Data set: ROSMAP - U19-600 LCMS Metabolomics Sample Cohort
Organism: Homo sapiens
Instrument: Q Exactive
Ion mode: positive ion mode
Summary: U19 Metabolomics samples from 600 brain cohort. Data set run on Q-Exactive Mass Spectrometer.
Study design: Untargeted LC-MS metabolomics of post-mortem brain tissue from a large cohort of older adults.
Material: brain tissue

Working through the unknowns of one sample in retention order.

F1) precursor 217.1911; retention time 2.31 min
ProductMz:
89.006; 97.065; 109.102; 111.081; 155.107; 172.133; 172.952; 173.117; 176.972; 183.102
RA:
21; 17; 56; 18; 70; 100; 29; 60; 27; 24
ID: Precursor loses C2H7N to 172.133. Ion formula probably C11H25N2O2+. Some main peaks are unassigned, so the spectrum may be mixed.

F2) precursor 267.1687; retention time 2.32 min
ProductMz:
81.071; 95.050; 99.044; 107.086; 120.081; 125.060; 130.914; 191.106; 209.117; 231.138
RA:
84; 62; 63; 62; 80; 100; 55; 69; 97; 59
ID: Ion formula probably C12H24N2NaO3+. Another ion of the same compound would help confirm this. Confidence 0.67.

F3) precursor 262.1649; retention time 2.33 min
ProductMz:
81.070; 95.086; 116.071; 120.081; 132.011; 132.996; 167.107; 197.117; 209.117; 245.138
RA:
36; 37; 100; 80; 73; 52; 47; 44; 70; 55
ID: Precursor loses NH3 to 245.138. Ion formula probably C12H24NO5+. Confidence 0.74.

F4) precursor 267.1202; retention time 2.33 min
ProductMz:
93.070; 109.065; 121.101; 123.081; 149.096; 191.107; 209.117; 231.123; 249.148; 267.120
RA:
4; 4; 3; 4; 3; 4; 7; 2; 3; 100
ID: Likely formula C12H20O5 ([M+Na]+, ion C12H20NaO5+). A better scan would help confirm this. Confidence 0.70.

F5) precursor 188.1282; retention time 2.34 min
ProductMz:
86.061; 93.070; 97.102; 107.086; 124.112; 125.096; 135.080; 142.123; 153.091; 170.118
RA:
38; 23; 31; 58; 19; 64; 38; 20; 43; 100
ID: Precursor loses H2O to 170.118, H2O + NH3 to 153.091, CH2O2 to 142.123, CH2O2 + H2O to 124.112. Tentatively 9-amino-9-oxononanoic acid, NC(=O)CCCCCCCC(=O)O (C9H17NO3, [M+H]+). Likely class: Fatty Acyls. Confidence 0.50.
Possible structures for C9H17NO3 [M+H]+ (probability): 0.50 9-amino-9-oxononanoic acid, NC(=O)CCCCCCCC(=O)O; 0.07 8-amino-7-oxononanoic acid, CC(N)C(=O)CCCCCC(=O)O; 0.05 8-amino-2-methyl-8-oxooctanoic acid, CC(CCCCCC(N)=O)C(=O)O; 0.38 not listed

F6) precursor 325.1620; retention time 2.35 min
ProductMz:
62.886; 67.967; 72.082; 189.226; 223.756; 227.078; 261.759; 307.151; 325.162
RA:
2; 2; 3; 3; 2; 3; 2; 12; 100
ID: Ion formula probably C15H26NaO6+. A better scan would help confirm this.

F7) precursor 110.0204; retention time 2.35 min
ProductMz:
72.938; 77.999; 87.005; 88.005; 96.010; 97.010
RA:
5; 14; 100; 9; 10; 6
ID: Probably not a sample metabolite as such: magnesium adduct ion, MgC2H4N3O+. A better scan would help confirm this. Confidence 0.89.

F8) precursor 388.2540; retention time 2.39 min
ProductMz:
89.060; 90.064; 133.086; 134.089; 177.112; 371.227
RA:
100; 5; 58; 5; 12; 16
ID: Precursor loses NH3 to 371.227. [M+NH4]+ of C16H34O9, probably Octaethylene glycol, OCCOCCOCCOCCOCCOCCOCCOCCO. Confidence 0.90.
Possible structures for C16H34O9 [M+NH4]+ (probability): 0.90 Octaethylene glycol, OCCOCCOCCOCCOCCOCCOCCOCCO; 0.10 not listed

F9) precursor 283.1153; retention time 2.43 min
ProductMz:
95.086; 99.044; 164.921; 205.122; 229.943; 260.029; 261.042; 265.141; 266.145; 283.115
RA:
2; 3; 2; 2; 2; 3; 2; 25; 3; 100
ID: The ion is C12H20NaO6+. Another ion of the same compound would help confirm this.

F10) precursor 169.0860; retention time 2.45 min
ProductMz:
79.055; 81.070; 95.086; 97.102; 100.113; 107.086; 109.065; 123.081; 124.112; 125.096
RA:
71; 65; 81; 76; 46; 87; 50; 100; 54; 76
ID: Precursor loses CO2 to 125.096, CH2O2 to 123.081, C2H4O2 to 109.065, C2H2O3 to 95.086. Likely formula C9H12O3 ([M+H]+, ion C9H13O3+). Confidence 0.83.

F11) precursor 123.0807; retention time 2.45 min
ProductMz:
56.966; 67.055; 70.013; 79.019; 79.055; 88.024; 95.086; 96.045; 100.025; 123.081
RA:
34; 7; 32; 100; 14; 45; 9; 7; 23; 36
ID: Likely formula C8H10O ([M+H]+, ion C8H11O+).

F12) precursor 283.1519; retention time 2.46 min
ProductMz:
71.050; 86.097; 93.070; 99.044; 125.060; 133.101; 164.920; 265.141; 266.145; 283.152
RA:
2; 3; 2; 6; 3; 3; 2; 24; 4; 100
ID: Precursor loses H2O to 265.141. Small ions: 133.101 C10H13+, 125.060 C7H9O2+, 99.044 C5H7O2+. No formula scored well. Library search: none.

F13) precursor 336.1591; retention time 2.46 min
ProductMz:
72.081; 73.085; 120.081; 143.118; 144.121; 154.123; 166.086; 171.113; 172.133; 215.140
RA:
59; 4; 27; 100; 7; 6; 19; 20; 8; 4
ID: Small ions: 171.113 C8H15N2O2+, 143.118 C7H15N2O+, 120.081 C8H10N+. No formula scored well. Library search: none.

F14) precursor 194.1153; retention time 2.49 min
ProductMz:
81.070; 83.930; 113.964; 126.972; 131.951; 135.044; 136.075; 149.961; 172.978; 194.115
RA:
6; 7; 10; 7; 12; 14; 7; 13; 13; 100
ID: Likely inorganic or metal-containing ion. A better scan would help confirm this. Confidence 0.78.

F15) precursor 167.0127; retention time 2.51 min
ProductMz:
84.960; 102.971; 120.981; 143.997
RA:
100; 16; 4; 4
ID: Likely inorganic or metal-containing ion. Confidence 0.80.

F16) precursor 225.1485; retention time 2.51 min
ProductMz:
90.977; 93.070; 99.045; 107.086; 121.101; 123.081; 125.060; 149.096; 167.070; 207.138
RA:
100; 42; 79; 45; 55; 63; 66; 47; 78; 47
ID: Precursor loses H2O to 207.138. The ion is C13H21O3+. Possibly formed in the source. Confidence 1.00.

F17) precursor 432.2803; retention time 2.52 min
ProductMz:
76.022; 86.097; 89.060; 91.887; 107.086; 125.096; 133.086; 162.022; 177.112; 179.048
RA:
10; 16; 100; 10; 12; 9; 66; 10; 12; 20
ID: Tentatively Nonaethylene glycol, OCCOCCOCCOCCOCCOCCOCCOCCOCCO (C18H38O10, [M+NH4]+). Likely class: Organooxygen compounds. Confidence 0.65.
Possible structures for C18H38O10 [M+NH4]+ (probability): 0.65 Nonaethylene glycol, OCCOCCOCCOCCOCCOCCOCCOCCOCCO; 0.35 not listed

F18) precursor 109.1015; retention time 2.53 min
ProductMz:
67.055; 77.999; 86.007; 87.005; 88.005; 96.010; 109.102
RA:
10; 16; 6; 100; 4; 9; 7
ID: Precursor loses C3H6 to 67.055. The ion is C8H13+. A better scan would help confirm this. Some main peaks are unassigned, so the spectrum may be mixed.

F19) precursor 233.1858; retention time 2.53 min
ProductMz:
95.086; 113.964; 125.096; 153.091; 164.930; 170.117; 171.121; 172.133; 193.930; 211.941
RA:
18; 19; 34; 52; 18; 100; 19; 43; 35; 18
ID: Ion formula probably C11H25N2O3+. Another ion of the same compound would help confirm this. Confidence 0.85.

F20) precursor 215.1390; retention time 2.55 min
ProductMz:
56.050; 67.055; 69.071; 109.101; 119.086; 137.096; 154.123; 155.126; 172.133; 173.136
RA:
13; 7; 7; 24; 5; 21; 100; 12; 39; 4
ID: Precursor loses HNCO to 172.133. [M+H]+ of C10H18N2O3, probably Dethiobiotin, CC1NC(=O)NC1CCCCCC(=O)O. Confidence 0.78.
Possible structures for C10H18N2O3 [M+H]+ (probability): 0.78 Dethiobiotin, CC1NC(=O)NC1CCCCCC(=O)O; 0.22 not listed

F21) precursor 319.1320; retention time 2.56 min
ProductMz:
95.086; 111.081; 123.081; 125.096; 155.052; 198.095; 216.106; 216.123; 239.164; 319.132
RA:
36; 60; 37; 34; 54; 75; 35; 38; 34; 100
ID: Ion formula probably C13H23N2O5S+. Confidence 0.61.
Possible structures for C13H22N2O5S [M+H]+ (probability): 0.12 O=C(O)CCCCCCC1NC(C(=O)NCC(=O)O)CS1 (in silico); 0.88 not listed

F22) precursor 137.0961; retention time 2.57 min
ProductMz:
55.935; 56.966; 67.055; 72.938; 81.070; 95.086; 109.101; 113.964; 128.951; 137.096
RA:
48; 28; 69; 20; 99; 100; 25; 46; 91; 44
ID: Precursor loses CO to 109.101, C2H2O to 95.086. Likely formula C9H12O ([M+H]+, ion C9H13O+). A better scan would help confirm this. Confidence 0.89.

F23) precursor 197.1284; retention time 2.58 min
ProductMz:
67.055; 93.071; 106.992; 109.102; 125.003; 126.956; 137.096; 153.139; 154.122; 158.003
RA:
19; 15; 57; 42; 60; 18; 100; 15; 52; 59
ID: Precursor loses HNCO to 154.122, CO2 to 153.139. Ion formula probably C10H17N2O2+. Confidence 0.76.

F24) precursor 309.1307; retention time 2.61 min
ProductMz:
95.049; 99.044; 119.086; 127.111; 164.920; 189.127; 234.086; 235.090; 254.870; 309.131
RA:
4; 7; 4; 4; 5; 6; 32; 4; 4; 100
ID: Ion formula probably C14H22NaO6+. Confidence 0.55.
Possible structures for C14H22O6 [M+Na]+ (probability): 0.10 COc1cc(CCCO)cc(OC)c1OC(CO)CO; 0.90 not listed

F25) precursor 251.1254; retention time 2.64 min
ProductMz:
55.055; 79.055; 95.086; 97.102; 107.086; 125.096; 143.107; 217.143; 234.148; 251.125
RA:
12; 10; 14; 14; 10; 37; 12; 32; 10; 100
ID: Small ions: 125.096 C8H13O+, 97.102 C7H13+, 95.086 C7H11+. No formula scored well. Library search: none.

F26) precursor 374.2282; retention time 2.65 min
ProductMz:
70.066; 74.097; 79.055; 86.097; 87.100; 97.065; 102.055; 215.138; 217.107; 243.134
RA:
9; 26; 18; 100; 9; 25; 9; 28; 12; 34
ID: Ion formula probably C17H32N3O6+. Confidence 0.53.
Possible structures for C17H31N3O6 [M+H]+ (probability): 0.15 Leu-Glu-Leu, CC(C)CC(N)C(=O)NC(CCC(=O)O)C(=O)NC(CC(C)C)C(=O)O; 0.07 Glu-Ile-Leu, CCC(C)C(NC(=O)C(N)CCC(=O)O)C(=O)NC(CC(C)C)C(=O)O; 0.06 Ile-Glu-Ile, CCC(C)C(N)C(=O)NC(CCC(=O)O)C(=O)NC(C(=O)O)C(C)CC; 0.05 Leu-Glu-Ile, CCC(C)C(NC(=O)C(CCC(=O)O)NC(=O)C(N)CC(C)C)C(=O)O; 0.67 not listed

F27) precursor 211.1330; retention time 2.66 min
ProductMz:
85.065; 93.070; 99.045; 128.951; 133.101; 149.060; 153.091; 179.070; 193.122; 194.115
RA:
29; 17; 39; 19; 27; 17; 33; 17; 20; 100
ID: Precursor loses H2O to 193.122. Likely formula C12H18O3 ([M+H]+, ion C12H19O3+). Confidence 0.91.

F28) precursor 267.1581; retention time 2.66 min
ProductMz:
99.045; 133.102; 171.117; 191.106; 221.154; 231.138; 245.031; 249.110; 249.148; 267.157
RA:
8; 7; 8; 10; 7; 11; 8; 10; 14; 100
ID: Precursor loses H2O to 249.148, 2 H2O to 231.138, CH2O2 to 221.154. Small ions: 133.102 C10H13+, 99.045 C5H7O2+. No formula scored well. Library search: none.

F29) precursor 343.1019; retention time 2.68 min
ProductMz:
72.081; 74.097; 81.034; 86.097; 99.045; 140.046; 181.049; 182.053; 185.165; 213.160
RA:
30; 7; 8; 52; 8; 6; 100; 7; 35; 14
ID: Precursor loses C6H10O5 to 181.049. Small ions: 99.045 C5H7O2+, 86.097 C5H12N+, 81.034 C5H5O+. No formula scored well. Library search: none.

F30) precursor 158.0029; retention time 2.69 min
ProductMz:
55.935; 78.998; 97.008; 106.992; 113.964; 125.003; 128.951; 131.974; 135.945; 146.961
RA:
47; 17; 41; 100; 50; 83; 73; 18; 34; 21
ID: Probably not a sample metabolite as such: iron adduct ion, FeC5H10O2+. A better scan would help confirm this. Confidence 0.95.

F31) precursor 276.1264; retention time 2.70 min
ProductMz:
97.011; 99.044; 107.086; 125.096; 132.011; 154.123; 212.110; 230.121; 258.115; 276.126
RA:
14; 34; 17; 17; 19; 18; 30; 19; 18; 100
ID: Precursor loses H2O to 258.115, CH2O2 to 230.121, CH2O2 + H2O to 212.110. Tentatively 2-(7-carboxyheptyl)-1,3-thiazolidine-4-carboxylic acid, O=C(O)CCCCCCCC1NC(C(=O)O)CS1 (C12H21NO4S, [M+H]+). Confidence 0.54.
Possible structures for C12H21NO4S [M+H]+ (probability): 0.54 2-(7-carboxyheptyl)-1,3-thiazolidine-4-carboxylic acid, O=C(O)CCCCCCCC1NC(C(=O)O)CS1; 0.46 not listed

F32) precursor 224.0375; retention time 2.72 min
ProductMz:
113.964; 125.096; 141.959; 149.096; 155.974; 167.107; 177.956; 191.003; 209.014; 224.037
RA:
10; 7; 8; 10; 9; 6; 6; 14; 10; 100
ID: Precursor loses C5H8 to 155.974. Likely formula C10H9NO3S ([M+H]+, ion C10H10NO3S+). Confidence 0.83.

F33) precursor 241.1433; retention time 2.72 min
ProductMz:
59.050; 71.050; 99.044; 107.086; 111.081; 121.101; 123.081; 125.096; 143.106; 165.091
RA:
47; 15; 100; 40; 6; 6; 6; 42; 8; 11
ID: Likely formula C13H20O4 ([M+H]+, ion C13H21O4+). Confidence 0.85.
Possible structures for C13H20O4 [M+H]+ (probability): 0.13 6,6-dimethylundecane-2,5,7,10-tetrone, CC(=O)CCC(=O)C(C)(C)C(=O)CCC(C)=O (in silico); 0.08 tridecane-2,5,9,12-tetrone, CC(=O)CCC(=O)CCCC(=O)CCC(C)=O; 0.03 CC12CCC3(OO1)C(C)(C)CCC(=O)C3(C)O2; 0.76 not listed

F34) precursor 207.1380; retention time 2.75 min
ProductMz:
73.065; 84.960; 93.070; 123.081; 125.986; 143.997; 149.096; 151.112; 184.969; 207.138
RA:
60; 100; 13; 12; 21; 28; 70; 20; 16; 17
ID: The ion is C13H19O2+. Possibly formed in the source. Confidence 0.99.
